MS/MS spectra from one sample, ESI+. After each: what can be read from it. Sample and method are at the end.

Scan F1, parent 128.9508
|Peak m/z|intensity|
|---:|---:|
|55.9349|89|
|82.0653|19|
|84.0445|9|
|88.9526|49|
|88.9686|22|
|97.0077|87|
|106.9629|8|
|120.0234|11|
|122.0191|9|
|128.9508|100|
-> Likely inorganic or metal-containing ion. (p = 0.80). Elutes at 214 s.

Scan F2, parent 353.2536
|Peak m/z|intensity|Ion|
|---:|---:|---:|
|59.0496|100|C3H7O+|
|103.0754|30|C5H11O2+|
|117.0913|9|C6H13O2+|
|138.8532|6||
|276.0316|7||
-> Tentative composition C17H37O7+. (p = 0.83). Elutes at 213 s.
Chance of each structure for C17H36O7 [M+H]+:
  CC(O)COC(C)COC(C)COC(C)COC(C)COC(C)O, p=0.11
  COCCOCCOCC(COC(C)(C)C)OCCOCCOC, p=0.05
  other, p=0.84

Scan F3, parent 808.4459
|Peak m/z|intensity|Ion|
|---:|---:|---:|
|86.0966|100|C5H12N+|
|120.0809|74|C8H10N+|
|199.0717|21|C8H11N2O4+|
|199.1802|12|C11H23N2O+|
|201.1239|7|C9H17N2O3+|
|217.0826|8||
|233.1652|23|C14H21N2O+|
|261.1602|22|C15H21N2O2+|
|312.1547|22|C14H22N3O5+|
|330.1632|13|C9H24N5O8+|
-> C38H62N7O12+; most likely C38H61N7O12 as [M+H]+. No structure assigned. (p = 0.87). Elutes at 224 s.

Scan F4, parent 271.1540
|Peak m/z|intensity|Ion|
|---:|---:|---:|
|84.9600|4||
|87.8679|2||
|89.0598|37|C4H9O2+ (piece *CCOCCO)|
|90.0629|2||
|93.0701|20|C7H9+|
|121.0648|100|C8H9O+ (piece *CCOc1ccccc1)|
|133.0860|14|C6H13O3+ (piece *CCOCCOCCO)|
|147.0801|3||
|165.0912|25|C10H13O2+ (piece *CCOCCOc1ccccc1)|
-> Likely 2-[2-[2-(2-phenoxyethoxy)ethoxy]ethoxy]ethanol, OCCOCCOCCOCCOc1ccccc1 (C14H22O5, [M+H]+). Class: Phenol ethers. (p = 0.77). Elutes at 221 s.
Chance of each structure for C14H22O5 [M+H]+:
  2-[2-[2-(2-phenoxyethoxy)ethoxy]ethoxy]ethanol, OCCOCCOCCOCCOc1ccccc1, p=0.77
  other, p=0.23

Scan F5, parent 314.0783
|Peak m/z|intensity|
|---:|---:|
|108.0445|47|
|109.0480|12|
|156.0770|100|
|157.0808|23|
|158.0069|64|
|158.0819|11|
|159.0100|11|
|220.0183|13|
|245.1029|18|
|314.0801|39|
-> Small ions: 156.0770 C6H10N3O2+, 108.0445 C6H6NO+. No confident formula. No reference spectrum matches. Elutes at 218 s.

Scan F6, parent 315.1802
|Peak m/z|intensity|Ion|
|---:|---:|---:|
|87.0444|3||
|89.0598|47|C4H9O2+ (piece *CCOCCO)|
|91.0541|6|C7H7+|
|93.0700|20|C7H9+|
|121.0649|100|C8H9O+ (piece *CCOc1ccccc1)|
|122.0681|2||
|133.0861|21|C6H13O3+ (piece *CCOCCOCCO)|
|147.0810|5|C10H11O+|
|165.0913|29|C10H13O2+ (piece *CCOCCOc1ccccc1)|
|209.1175|6|C12H17O3+ (piece *CCOCCOCCOc1ccccc1)|
-> Likely 2-[2-[2-[2-(2-phenoxyethoxy)ethoxy]ethoxy]ethoxy]ethanol, OCCOCCOCCOCCOCCOc1ccccc1 (C16H26O6, [M+H]+). Class: Phenol ethers. (p = 0.72). Elutes at 229 s.
Chance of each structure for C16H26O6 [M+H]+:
  2-[2-[2-[2-(2-phenoxyethoxy)ethoxy]ethoxy]ethoxy]ethanol, OCCOCCOCCOCCOCCOc1ccccc1, p=0.72
  other, p=0.28

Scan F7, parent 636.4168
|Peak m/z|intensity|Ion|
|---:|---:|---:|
|70.0654|11||
|73.0652|67|C4H9O+|
|87.0443|9|C4H7O2+|
|89.0598|100|C4H9O2+|
|117.0913|59|C6H13O2+|
|133.0856|55|C6H13O3+|
|161.1177|12|C8H17O3+|
|177.1113|7|C8H17O4+|
|464.4315|6||
|501.7201|6||
-> [M+NH4]+ of C28H58O14; best candidate, uncertain: CCOCCOCCOCCOCCOCCOCCOCCOCCOCCOCCOCCOCCOCCO. Class: Organooxygen compounds. (p = 0.68). Elutes at 212 s.
Chance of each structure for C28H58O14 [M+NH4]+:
  CCOCCOCCOCCOCCOCCOCCOCCOCCOCCOCCOCCOCCOCCO, p=0.68
  other, p=0.32

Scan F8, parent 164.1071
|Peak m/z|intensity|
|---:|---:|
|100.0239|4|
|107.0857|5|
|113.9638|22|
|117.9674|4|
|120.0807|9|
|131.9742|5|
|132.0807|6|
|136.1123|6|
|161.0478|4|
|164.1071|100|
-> C10H14NO+; most likely C10H13NO as [M+H]+. No structure assigned. Elutes at 216 s.

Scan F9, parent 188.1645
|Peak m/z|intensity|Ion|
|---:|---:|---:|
|69.0701|5|C5H9+|
|75.9555|4||
|83.0857|11|C6H11+|
|88.0218|25||
|142.1592|100|C9H20N+|
|162.1175|4||
-> [M+H]+ of C10H21NO2; best candidate, uncertain: 2-Aminodecanoic acid, CCCCCCCCC(N)C(=O)O. Class: Carboxylic acids and derivatives. (p = 0.67). Elutes at 210 s.
Chance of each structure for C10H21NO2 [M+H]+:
  2-Aminodecanoic acid, CCCCCCCCC(N)C(=O)O, p=0.67
  2-amino-8-methylnonanoic acid, CC(C)CCCCCC(N)C(=O)O, p=0.03
  other, p=0.30

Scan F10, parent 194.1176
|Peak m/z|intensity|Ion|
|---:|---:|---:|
|58.0656|18|C3H8N+|
|58.9608|1||
|71.9522|1||
|84.9596|1||
|107.0488|2||
|117.9972|1||
|135.0441|60|C8H7O2+|
|136.0474|1||
|138.0664|1||
|194.1176|100|precursor|
-> [M]+ of C11H16NO2; best candidate, uncertain: (4-carboxyphenyl)methyl-trimethylazanium, C[N+](C)(C)Cc1ccc(C(=O)O)cc1. (p = 0.58). Elutes at 223 s.
Chance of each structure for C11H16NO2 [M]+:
  (4-carboxyphenyl)methyl-trimethylazanium, C[N+](C)(C)Cc1ccc(C(=O)O)cc1, p=0.58
  (3-carboxyphenyl)methyl-trimethylazanium, C[N+](C)(C)Cc1cccc(C(=O)O)c1, p=0.06
  other, p=0.36

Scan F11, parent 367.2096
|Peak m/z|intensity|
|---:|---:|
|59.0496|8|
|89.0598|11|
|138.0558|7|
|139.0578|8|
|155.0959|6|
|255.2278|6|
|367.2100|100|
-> Tentative composition C18H32NaO6+. A better scan would help confirm this. Elutes at 222 s.

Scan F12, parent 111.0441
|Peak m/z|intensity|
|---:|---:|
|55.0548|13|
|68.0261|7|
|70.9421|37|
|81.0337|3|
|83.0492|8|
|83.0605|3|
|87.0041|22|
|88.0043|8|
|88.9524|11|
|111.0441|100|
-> C6H7O2+; most likely C6H6O2 as [M+H]+. No structure assigned. Elutes at 231 s.

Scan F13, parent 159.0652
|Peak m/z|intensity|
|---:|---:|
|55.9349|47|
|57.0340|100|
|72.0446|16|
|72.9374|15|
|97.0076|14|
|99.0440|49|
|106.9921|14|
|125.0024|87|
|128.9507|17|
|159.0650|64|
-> Tentative composition C7H11O4+. Elutes at 219 s.

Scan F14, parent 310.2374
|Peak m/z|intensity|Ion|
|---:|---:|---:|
|108.0446|15|C6H6NO+|
|138.1278|10|C9H16N+|
|152.9992|2||
|156.0115|25||
|156.0769|25||
|163.9759|2||
|218.0250|3||
|245.1040|4||
|292.2267|48|C18H30NO2+|
|310.2375|100|precursor|
-> Composition C18H32NO3+; not identified further. A better scan would help confirm this. (p = 0.97). Elutes at 227 s.

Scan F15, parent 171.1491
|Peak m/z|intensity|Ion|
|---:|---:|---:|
|55.0547|4|C4H7+|
|72.0447|55|C3H6NO+|
|83.0857|21|C6H11+|
|88.9525|4||
|89.0710|82|C3H9N2O+|
|125.9606|4||
|130.0081|4||
|130.9663|10||
|148.9773|34||
|171.1492|100|precursor|
-> C9H19N2O+; most likely C9H18N2O as [M+H]+. No structure assigned. (p = 0.88). Elutes at 220 s.
Chance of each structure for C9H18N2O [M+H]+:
  3-Cyclohexyl-1,1-dimethylurea, CN(C)C(=O)NC1CCCCC1, p=0.49
  other, p=0.51

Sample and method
Sample origin: Homo sapiens
Acquired on: Q Exactive
Extract: 80% methanol
Material: saliva
Time: 16:00 h
Project: SEED - Saliva Dataset
